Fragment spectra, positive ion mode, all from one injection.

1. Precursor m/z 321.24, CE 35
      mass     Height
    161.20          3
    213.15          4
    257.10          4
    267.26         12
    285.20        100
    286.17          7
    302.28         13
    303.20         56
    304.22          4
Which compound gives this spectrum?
Best ion formula, uncertain: C20H33O3+. This scan alone may not settle the call. Eluted at 33.3 min.

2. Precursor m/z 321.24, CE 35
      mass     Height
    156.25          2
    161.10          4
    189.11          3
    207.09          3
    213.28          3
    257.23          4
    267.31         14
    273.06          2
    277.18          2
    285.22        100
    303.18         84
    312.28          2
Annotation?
Best ion formula, uncertain: C20H33O3+. This scan alone may not settle the call. Eluted at 33.5 min.

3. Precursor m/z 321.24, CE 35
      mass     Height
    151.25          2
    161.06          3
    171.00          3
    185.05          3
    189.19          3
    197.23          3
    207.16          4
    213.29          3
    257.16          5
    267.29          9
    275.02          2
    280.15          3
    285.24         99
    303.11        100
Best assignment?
Best ion formula, uncertain: C20H33O3+. This scan alone may not settle the call. Eluted at 33.5 min.

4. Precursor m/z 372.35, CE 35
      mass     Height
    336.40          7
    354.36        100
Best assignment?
Best ion formula, uncertain: C22H46NO3+. This spectrum alone may not be enough to confirm it. Eluted at 33.4 min.

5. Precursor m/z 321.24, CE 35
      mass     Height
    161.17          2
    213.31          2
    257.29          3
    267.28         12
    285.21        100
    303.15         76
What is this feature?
Best ion formula, uncertain: C20H33O3+. This scan alone may not settle the call. Eluted at 33.5 min.

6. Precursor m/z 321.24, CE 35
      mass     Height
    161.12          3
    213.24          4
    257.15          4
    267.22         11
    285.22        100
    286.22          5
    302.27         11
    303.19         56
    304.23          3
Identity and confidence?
Best ion formula, uncertain: C20H33O3+. This scan alone may not settle the call. Eluted at 33.4 min.

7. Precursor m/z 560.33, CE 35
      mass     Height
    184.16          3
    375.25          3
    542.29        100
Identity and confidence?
Best ion formula, uncertain: C28H51NO8P+. This spectrum alone may not be enough to confirm it. Eluted at 33.3 min.

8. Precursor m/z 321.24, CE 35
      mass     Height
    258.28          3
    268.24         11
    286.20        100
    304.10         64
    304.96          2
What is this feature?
Best ion formula, uncertain: C20H33O3+. This scan alone may not settle the call. Eluted at 33.4 min.

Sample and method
Listed for the study as a whole: Physcomitrium patens, blank sample
Mass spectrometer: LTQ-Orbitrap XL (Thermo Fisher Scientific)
Run details: organism: Physcomitrium patens; tissue: gametophore; strain: Gransden; treatment: control
Project: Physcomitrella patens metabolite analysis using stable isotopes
